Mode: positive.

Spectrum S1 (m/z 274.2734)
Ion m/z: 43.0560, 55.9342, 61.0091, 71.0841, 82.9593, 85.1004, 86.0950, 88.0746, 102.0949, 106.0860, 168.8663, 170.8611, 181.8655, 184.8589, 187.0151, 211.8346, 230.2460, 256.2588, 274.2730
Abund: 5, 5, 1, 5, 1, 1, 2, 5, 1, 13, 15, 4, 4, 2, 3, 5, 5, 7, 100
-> The ion is C16H36NO2+.

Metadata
Organism or sample type: Homo sapiens
Mass spectrometer: 6545 Q-TOF LC/MS
Project: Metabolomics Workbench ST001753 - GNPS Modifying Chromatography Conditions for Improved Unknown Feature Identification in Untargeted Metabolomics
